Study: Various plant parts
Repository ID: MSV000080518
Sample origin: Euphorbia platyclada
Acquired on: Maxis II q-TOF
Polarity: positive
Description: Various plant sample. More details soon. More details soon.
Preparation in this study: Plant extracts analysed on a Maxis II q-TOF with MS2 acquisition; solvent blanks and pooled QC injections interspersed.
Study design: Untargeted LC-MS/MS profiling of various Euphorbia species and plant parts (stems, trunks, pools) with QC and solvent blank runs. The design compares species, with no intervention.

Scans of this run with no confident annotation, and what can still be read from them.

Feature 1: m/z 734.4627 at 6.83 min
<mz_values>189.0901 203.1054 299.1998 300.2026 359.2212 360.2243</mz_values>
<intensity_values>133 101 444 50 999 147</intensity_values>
<ion>"C12H13O2+" "C13H15O2+" "C20H27O2+" "" "C22H31O4+" ""</ion>
Result: Likely formula C22H30O4 ([2M+NH4]+, ion C44H64NO8+). Another ion of the same compound would help confirm this.

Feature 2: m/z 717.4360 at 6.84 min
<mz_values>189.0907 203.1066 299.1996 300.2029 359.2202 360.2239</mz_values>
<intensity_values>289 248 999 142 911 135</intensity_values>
<ion>"C12H13O2+" "C13H15O2+" "C20H27O2+" "" "C22H31O4+" ""</ion>
Result: Likely formula C22H30O4 ([2M+H]+, ion C44H61O8+). Another ion of the same compound would help confirm this.

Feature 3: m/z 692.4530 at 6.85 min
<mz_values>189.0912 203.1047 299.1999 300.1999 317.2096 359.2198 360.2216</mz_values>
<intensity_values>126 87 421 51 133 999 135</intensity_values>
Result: Tentative formulas, best first: C35H67NO10P+ (97% of fragment height); C37H67NNaO7S+ (100% of fragment height). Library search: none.

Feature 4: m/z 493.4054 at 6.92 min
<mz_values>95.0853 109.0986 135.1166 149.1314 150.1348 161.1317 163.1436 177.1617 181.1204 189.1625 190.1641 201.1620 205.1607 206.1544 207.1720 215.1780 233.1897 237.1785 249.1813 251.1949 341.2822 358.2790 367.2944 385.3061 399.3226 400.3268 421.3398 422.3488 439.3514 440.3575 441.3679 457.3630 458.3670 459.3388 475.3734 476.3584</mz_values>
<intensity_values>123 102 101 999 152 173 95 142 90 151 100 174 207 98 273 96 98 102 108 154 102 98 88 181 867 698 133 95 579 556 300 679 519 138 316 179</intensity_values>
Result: Precursor loses H2O + NH3 to 458.3670. No formula scored well. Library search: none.

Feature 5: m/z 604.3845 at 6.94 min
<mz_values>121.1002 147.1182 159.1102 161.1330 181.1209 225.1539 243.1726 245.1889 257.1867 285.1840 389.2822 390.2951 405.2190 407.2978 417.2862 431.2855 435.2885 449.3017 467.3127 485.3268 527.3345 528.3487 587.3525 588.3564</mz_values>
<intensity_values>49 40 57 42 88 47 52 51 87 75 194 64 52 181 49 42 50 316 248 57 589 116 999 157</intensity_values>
<ion>"" "C11H15+" "" "" "C11H17O2+" "" "C17H23O+" "C17H25O+" "C18H25O+" "C19H25O2+" "" "" "" "" "C22H41O7+" "" "" "" "C30H43O4+" "C30H45O5+" "C32H47O6+ (C2H7NO2 lost)" "C28H50NO8+ (C6H4 lost)" "C34H51O8+ (NH3 lost)" ""</ion>
Result: Ion formula probably C34H54NO8+.

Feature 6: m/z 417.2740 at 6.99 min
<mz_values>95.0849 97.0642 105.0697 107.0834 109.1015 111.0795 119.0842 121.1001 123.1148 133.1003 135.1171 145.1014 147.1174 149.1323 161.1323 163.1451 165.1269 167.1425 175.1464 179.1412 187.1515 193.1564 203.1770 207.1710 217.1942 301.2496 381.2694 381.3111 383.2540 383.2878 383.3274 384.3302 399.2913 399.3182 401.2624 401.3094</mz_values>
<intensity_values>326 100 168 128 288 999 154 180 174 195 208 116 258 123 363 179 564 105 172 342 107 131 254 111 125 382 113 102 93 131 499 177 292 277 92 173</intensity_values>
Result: Precursor loses H2S to 383.2878. Small ions: 145.1014 C11H13+, 135.1171 C10H15+, 109.1015 C8H13+. No formula scored well. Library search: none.

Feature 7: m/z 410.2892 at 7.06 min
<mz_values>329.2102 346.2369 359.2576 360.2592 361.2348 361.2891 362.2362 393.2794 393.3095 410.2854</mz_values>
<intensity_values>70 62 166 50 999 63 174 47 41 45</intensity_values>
<ion>"C21H29O3+ (C2H11NO2 lost)" "C21H32NO3+ (C2H8O2 lost)" "" "" "C22H33O4+ (CH7NO lost)" "" "" "" "" "C23H40NO5+ precursor"</ion>
Result: Ion formula probably C23H40NO5+.

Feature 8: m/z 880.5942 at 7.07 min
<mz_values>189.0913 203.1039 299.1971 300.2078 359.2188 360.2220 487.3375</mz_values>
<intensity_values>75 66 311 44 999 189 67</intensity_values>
<ion>"C12H13O2+" "C13H15O2+" "" "" "" "" "C23H52O8P+"</ion>
Result: A weak lead: PI 36:2, C45H83O13P, [M+NH4]+.

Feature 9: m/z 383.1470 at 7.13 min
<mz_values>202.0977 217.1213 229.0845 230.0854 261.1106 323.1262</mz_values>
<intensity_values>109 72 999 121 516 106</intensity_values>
<ion>"" "C14H17O2+" "C14H13O3+" "" "C15H17O4+" "C20H19O4+ (C2H4O2 lost)"</ion>
Result: Likely formula C22H22O6 ([M+H]+, ion C22H23O6+).

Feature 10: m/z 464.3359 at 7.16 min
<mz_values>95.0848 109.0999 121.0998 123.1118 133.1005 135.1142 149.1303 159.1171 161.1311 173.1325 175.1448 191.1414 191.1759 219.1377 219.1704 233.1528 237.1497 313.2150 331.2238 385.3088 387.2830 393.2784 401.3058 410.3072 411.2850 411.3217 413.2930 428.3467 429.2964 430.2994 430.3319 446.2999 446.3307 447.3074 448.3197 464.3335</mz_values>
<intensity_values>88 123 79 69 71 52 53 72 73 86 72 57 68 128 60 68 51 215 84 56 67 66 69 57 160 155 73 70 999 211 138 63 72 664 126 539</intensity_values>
<ion>"C7H11+" "C8H13+" "" "" "" "" "" "C12H15+" "" "C13H17+" "" "C13H19O+" "" "C14H19O2+" "" "C15H21O2+" "C14H21O3+" "" "C21H31O3+" "C26H41O2+ (CH5NO3 lost)" "" "C27H37O2+ (H9NO3 lost)" "C26H41O3+ (CH5NO2 lost)" "C27H40NO2+ (3 H2O lost)" "C27H39O3+ (2 H2O + NH3 lost)" "" "" "" "C27H41O4+ (H2O + NH3 lost)" "" "" "" "C27H44NO4+ (H2O lost)" "C27H43O5+ (NH3 lost)" "" "C27H46NO5+ precursor"</ion>
Result: Ion formula probably C27H46NO5+.

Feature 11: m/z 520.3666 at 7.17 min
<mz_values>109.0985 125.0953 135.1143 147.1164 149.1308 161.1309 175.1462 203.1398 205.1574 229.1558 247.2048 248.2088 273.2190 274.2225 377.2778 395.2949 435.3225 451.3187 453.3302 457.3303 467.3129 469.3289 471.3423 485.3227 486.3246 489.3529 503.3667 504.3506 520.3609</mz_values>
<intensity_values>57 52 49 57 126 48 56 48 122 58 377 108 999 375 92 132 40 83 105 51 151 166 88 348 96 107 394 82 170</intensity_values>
<ion>"" "C8H13O+" "" "C11H15+" "" "" "C13H19+" "" "C14H21O+" "C16H21O+" "C17H27O+" "" "C19H29O+" "" "" "C27H39O2+" "" "" "" "C29H45O4+ (CH5NO2 lost)" "C30H43O4+ (2 H2O + NH3 lost)" "" "" "C30H45O5+ (H2O + NH3 lost)" "" "" "" "" "C30H50NO6+ precursor"</ion>
Result: Likely formula C30H46O6 ([M+NH4]+, ion C30H50NO6+). This scan alone may not settle the call.

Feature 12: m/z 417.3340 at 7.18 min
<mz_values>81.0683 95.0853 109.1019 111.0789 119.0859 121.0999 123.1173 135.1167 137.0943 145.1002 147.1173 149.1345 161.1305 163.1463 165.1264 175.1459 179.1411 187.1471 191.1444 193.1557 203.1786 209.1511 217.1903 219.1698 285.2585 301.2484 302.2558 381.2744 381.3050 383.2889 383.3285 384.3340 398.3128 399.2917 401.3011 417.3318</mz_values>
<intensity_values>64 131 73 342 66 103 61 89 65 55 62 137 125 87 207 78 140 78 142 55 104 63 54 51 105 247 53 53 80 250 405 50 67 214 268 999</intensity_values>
<ion>"C6H9+" "C7H11+" "C8H13+" "C7H11O+" "C9H11+" "" "C9H15+" "C10H15+" "C9H13O+" "C11H13+" "C11H15+" "" "" "C12H19+" "C11H17O+" "C13H19+" "C12H19O+" "C14H19+" "C13H19O+" "" "" "C13H21O2+" "" "" "C21H33+" "C21H33O+" "" "" "" "" "" "" "" "" "C26H41O3+ (CH4 lost)" "C27H45O3+ precursor"</ion>
Result: The ion is C27H45O3+.

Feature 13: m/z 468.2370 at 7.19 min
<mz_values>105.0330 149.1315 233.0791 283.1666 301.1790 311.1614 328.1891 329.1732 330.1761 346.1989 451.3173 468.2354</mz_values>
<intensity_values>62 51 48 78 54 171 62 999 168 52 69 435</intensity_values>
<ion>"C7H5O+" "" "C13H13O4+" "C19H23O2+" "C19H25O3+" "C20H23O3+" "C20H26NO3+" "C20H25O4+" "" "C20H28NO4+" "" "C27H34NO6+ precursor"</ion>
Result: Ion formula probably C27H34NO6+.

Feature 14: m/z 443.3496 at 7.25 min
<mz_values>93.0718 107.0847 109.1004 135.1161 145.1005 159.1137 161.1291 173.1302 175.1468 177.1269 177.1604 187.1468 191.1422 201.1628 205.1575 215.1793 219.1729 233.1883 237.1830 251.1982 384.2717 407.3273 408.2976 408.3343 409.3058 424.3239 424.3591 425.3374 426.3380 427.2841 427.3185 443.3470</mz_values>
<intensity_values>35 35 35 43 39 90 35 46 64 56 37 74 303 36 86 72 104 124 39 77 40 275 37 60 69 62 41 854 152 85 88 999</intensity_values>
<ion>"" "C8H11+" "C8H13+" "C10H15+" "C11H13+" "" "" "C13H17+" "C13H19+" "C12H17O+" "" "C14H19+" "C13H19O+" "C15H21+" "C14H21O+" "C16H23+" "C15H23O+" "C16H25O+" "C15H25O2+" "C16H27O2+" "" "C29H43O+ (2 H2O lost)" "" "" "C28H41O2+ (CH6O lost)" "" "" "C29H45O2+ (H2O lost)" "" "" "C28H43O3+ (CH4 lost)" "C29H47O3+ precursor"</ion>
Result: Likely formula C29H46O3 ([M+H]+, ion C29H47O3+).

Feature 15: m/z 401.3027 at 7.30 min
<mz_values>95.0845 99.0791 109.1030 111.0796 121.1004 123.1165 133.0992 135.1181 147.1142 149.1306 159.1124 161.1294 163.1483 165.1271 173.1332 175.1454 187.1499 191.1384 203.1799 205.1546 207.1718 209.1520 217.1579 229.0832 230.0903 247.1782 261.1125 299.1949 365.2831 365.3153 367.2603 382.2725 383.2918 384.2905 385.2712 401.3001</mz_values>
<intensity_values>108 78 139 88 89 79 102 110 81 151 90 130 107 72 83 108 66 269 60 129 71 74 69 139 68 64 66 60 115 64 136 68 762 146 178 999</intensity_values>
<ion>"C7H11+" "C6H11O+" "" "C7H11O+" "" "C9H15+" "" "C10H15+" "" "" "" "" "C12H19+" "C11H17O+" "C13H17+" "" "C14H19+" "" "" "" "C14H23O+" "C13H21O2+" "C15H21O+" "" "" "" "" "" "C26H37O+ (2 H2O lost)" "" "C25H35O2+ (CH6O lost)" "" "C26H39O2+ (H2O lost)" "" "C25H37O3+ (CH4 lost)" "C26H41O3+ precursor"</ion>
Result: Ion formula probably C26H41O3+.

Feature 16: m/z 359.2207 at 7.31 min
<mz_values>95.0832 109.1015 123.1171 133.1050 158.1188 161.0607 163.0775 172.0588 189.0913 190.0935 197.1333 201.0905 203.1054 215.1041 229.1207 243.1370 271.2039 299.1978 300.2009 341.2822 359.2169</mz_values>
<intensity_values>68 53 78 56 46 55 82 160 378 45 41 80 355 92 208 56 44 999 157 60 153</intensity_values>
<ion>"" "C8H13+" "C9H15+" "" "" "C10H9O2+" "" "" "C12H13O2+" "" "C15H17+" "C13H13O2+" "C13H15O2+" "C14H15O2+" "C15H17O2+" "C16H19O2+" "C19H27O+ (C3H4O3 lost)" "C20H27O2+ (C2H4O2 lost)" "" "" "C22H31O4+ precursor"</ion>
Result: Likely formula C22H30O4 ([M+H]+, ion C22H31O4+).
Possible structures (probability): CC(=O)OC1CC2C(C)C3=CC(=O)OC3=CC2C2(C)CCCC(C)(C)C12 as [M+H]+ (0.10) | CC(=O)OC1CCC2(C)C3CC4OC(=O)C(C)=C4C=C3CCC2C1(C)C as [M+H]+ (0.05) | CC(=O)OCC1(C)CCCC2(C)C3CC4(O)OC(=O)C=C4C(C)C3CCC12 as [M+H-H2O]+ (0.03) | something else (0.82)
